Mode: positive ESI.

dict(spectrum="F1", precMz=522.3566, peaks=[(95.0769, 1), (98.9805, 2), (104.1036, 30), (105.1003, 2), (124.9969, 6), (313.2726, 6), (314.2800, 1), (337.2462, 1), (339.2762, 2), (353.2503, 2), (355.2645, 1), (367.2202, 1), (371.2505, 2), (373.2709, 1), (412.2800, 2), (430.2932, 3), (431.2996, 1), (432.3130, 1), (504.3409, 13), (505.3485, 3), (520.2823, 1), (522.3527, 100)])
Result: The ion is C26H53NO7P+. tR 23.0 min.

dict(spectrum="F2", precMz=660.4908, peaks=[(133.0837, 4), (265.1672, 2), (273.2437, 4, "C16H33O3+"), (274.2355, 2), (283.1762, 1), (291.2450, 6), (309.1906, 5, "C14H29O7+"), (317.2715, 2), (353.2271, 3), (354.2147, 1), (371.2310, 2), (415.2625, 2), (441.2778, 2), (459.2739, 2), (467.3734, 1), (485.3023, 2), (503.3009, 8), (599.4290, 3), (643.4615, 52, "C32H67O12+"), (644.4716, 24), (645.4834, 6), (660.4863, 100, "C32H70NO12+ precursor")])
Result: [M+NH4]+ of C32H66O12; a weak lead is CCCCCCCCCCOCCOCCOCCOCCOCCOCCOCCOCCOCCOCCOCCO or something close to it. Class: Organooxygen compounds. This scan alone may not settle the call. tR 23.2 min.
Ranked candidates for C32H66O12 [M+NH4]+: 53% CCCCCCCCCCOCCOCCOCCOCCOCCOCCOCCOCCOCCOCCOCCO; 47% something else

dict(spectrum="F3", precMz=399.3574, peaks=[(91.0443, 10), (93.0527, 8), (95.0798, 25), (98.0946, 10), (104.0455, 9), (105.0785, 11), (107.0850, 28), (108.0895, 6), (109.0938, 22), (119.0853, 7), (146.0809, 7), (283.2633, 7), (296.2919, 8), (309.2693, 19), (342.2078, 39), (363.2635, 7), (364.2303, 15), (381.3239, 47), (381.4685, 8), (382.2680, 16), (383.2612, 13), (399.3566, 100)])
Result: Small ions: 146.0809 C6H12NO3+, 119.0853 C9H11+. tR 22.1 min.

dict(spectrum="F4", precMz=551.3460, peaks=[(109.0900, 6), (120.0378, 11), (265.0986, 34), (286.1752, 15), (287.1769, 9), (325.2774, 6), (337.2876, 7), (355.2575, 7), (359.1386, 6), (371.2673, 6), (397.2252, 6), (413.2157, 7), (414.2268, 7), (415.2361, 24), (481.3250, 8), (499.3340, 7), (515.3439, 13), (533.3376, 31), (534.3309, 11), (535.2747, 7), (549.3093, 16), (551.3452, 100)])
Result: Candidate ion formulas, none certain: C28H47N4O7+ (72% of fragment height). tR 22.7 min.

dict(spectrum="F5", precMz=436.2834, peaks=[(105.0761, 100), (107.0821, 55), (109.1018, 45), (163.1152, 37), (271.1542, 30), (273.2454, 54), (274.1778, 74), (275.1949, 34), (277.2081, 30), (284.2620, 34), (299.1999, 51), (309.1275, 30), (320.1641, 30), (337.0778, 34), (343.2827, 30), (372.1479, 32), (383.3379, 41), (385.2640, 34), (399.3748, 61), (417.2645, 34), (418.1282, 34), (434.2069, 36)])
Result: Best ion formula, uncertain: C21H43NO6P+. Another ion of the same compound would help confirm this. Much of the strong signal is not assigned to this ion. tR 22.2 min.

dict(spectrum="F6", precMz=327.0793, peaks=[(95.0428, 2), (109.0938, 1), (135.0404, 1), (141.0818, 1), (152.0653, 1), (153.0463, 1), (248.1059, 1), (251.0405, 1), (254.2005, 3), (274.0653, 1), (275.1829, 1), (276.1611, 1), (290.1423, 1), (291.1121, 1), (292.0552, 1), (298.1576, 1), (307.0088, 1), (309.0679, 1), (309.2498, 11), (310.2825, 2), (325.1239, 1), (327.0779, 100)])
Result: Mass differences fit H2O to 309.0679. tR 22.6 min.

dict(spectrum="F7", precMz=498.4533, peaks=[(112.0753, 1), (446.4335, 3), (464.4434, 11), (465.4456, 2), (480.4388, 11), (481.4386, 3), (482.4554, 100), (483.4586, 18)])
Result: Best ion formula, uncertain: C30H60NO4+. tR 22.7 min.

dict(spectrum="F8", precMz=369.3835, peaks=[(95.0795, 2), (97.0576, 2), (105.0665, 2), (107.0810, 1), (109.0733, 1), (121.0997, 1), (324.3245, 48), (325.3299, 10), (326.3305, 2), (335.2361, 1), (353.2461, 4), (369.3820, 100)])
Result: Candidate ion formulas, none certain: C23H49N2O+ (38% of fragment height). Mass differences fit C2H7N to 324.3245. tR 22.1 min.

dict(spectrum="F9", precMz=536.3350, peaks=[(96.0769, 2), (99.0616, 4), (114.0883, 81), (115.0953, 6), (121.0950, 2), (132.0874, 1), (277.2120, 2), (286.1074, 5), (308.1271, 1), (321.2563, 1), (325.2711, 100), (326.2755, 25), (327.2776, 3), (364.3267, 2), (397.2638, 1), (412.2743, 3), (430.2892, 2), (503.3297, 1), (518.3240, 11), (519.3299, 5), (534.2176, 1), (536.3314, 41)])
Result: Best ion formula, uncertain: C26H51NO8P+. tR 22.9 min.

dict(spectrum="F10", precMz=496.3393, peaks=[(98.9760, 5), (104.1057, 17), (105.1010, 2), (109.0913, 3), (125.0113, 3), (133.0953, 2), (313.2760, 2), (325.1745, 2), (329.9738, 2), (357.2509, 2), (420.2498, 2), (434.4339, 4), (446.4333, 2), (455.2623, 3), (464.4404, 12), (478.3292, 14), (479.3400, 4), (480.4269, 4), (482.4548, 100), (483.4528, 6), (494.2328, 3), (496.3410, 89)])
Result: Best ion formula, uncertain: C24H51NO7P+. This scan alone may not settle the call. tR 22.3 min.

dict(spectrum="F11", precMz=430.3904, peaks=[(296.2934, 5, "C19H38NO+"), (311.1291, 1), (311.2931, 100, "C20H39O2+"), (312.2962, 22), (313.2982, 4), (430.3876, 93, "C25H52NO4+ precursor")])
Result: [M]+ of C25H52NO4; a weak lead is bis(2-hydroxyethyl)-methyl-(2-octadecanoyloxyethyl)azanium, CCCCCCCCCCCCCCCCCC(=O)OCC[N+](C)(CCO)CCO or something close to it. tR 22.8 min.
Ranked candidates: 62% bis(2-hydroxyethyl)-methyl-(2-octadecanoyloxyethyl)azanium, CCCCCCCCCCCCCCCCCC(=O)OCC[N+](C)(CCO)CCO as [M]+; 4% 2-(2-prop-2-enoxyethoxy)ethyl octadecanoate, C=CCOCCOCCOC(=O)CCCCCCCCCCCCCCCCC as [M+NH4]+; 3% 2-[2-[2-(methylamino)ethoxy]ethoxy]ethyl octadecanoate, CCCCCCCCCCCCCCCCCC(=O)OCCOCCOCCNC as [M+H]+; 31% something else

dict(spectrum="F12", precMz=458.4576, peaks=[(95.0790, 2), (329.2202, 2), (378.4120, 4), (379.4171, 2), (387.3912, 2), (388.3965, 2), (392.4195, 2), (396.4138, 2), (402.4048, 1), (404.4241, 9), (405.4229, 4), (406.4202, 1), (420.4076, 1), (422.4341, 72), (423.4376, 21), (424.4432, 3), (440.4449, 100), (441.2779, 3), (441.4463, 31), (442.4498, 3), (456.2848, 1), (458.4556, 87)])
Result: Mass differences fit H2O to 440.4449, 2 H2O to 422.4341. tR 23.0 min.

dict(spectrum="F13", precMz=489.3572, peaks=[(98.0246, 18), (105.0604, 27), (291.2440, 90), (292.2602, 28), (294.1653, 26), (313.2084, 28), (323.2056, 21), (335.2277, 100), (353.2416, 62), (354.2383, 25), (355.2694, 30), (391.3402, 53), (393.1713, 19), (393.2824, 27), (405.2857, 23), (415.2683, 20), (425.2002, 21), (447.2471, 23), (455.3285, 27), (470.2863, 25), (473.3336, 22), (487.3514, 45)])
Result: Small ions: 98.0246 C4H4NO2+. tR 23.2 min.

dict(spectrum="F14", precMz=742.4795, peaks=[(97.0201, 2), (99.0728, 4), (105.0630, 1), (107.0791, 1), (145.0427, 1), (255.2215, 1), (309.2577, 2), (325.1064, 3), (345.1921, 1), (365.3219, 11, "C27H41+"), (366.3234, 5), (383.3309, 100, "C27H43O+"), (384.3362, 31), (385.3346, 5), (397.2904, 1), (401.3438, 3), (402.3393, 1), (458.4427, 1), (545.3652, 1), (581.3011, 4), (582.3058, 1)])
Result: Ion C39H68NO12+, likely [M+NH4]+ of C39H64O12; structure open. Class: Steroids and steroid derivatives. tR 23.0 min.
Ranked candidates for C39H64O12 [M+NH4]+: 24% 1-Hydroxyvitamin D3 cellobioside, C=C1C(=CC=C2CCCC3(C)C2CCC3C(C)CCCC(C)C)CC(OC2OC(CO)C(OC3OC(CO)C(O)C(O)C3O)C(O)C2O)CC1O; 76% something else

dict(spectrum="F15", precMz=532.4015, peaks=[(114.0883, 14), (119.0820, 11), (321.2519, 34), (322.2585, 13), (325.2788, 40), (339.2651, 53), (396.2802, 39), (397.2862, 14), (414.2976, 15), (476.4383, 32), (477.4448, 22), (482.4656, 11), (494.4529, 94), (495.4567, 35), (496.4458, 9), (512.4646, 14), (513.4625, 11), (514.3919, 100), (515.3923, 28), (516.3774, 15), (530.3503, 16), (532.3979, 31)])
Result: Best ion formula, uncertain: C32H54NO5+. tR 22.9 min.

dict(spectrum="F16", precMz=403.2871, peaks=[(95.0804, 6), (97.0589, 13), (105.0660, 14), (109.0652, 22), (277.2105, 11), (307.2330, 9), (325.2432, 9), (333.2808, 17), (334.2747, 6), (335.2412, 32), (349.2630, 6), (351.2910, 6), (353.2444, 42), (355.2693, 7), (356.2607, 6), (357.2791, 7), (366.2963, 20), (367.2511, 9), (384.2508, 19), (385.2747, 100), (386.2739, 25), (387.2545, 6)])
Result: Ion C25H39O4+, likely [M+H]+ of C25H38O4; structure open. tR 22.7 min.

dict(spectrum="F17", precMz=476.2733, peaks=[(105.0753, 2), (120.9540, 2), (131.0594, 2), (133.0930, 1), (313.2663, 3), (314.3699, 1), (331.1745, 1), (337.2604, 2), (340.1877, 4), (341.2313, 2), (415.2213, 11, "C19H37NaO6P+"), (416.2206, 3), (421.3475, 1), (433.2313, 100, "C19H39NaO7P+"), (434.2392, 19), (434.4039, 1), (435.2375, 3), (439.2658, 2), (459.2562, 2), (474.2079, 1), (474.3428, 1), (476.2712, 32, "C21H44NNaO7P+ precursor")])
Result: Tentatively the lipid LPE 16:0 (C21H44NO7P, [M+Na]+). tR 22.2 min.

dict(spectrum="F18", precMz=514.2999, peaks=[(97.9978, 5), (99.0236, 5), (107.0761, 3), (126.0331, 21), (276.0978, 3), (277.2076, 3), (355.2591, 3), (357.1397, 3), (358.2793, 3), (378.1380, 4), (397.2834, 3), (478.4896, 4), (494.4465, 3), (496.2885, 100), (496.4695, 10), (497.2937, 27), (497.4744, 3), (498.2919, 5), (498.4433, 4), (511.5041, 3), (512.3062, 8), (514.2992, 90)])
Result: Candidate ion formulas, none certain: C24H45NNaO9+ (57% of fragment height); C21H44N3O11+ (55% of fragment height). Mass differences fit H2O to 496.2885. tR 22.7 min.

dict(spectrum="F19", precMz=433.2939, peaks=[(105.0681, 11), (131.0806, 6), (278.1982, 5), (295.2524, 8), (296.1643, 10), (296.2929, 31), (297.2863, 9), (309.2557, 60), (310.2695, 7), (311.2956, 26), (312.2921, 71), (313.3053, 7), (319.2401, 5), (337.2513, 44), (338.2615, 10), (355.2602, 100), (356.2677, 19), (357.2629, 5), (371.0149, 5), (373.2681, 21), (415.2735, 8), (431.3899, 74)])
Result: Best ion formula, uncertain: C26H41O5+. This scan alone may not settle the call. tR 22.9 min.

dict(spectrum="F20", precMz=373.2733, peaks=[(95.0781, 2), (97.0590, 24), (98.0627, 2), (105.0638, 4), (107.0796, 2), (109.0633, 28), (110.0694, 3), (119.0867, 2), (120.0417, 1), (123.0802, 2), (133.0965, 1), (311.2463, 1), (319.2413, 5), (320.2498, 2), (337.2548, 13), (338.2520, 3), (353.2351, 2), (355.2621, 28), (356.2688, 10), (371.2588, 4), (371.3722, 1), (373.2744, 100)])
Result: Best ion formula, uncertain: C24H37O3+. tR 22.8 min.

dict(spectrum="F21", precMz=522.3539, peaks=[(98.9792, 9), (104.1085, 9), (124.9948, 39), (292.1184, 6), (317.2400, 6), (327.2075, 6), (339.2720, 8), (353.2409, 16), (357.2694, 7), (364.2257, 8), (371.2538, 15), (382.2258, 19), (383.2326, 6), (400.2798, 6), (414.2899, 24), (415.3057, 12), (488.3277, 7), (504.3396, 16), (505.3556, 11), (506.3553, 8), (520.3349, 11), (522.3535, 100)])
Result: Best ion formula, uncertain: C26H53NO7P+. This scan alone may not settle the call. tR 22.5 min.

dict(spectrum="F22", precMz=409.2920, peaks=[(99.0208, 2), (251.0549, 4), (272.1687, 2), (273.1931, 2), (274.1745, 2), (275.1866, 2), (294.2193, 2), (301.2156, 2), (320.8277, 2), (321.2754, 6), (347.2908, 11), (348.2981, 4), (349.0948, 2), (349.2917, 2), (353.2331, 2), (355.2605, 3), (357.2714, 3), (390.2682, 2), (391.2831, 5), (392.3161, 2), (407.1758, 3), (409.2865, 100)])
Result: Candidate ion formulas, none certain: C19H41N2O7+ (47% of fragment height). Mass differences fit 3 H2O to 355.2605. tR 22.8 min.

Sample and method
Organism: Bacillus velezensis
MS platform: micrOTOF-Q II
Preparation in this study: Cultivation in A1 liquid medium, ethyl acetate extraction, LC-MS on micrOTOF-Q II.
Material: culture extract
Medium: A1 liquid medium
Extract: ethyl acetate
Data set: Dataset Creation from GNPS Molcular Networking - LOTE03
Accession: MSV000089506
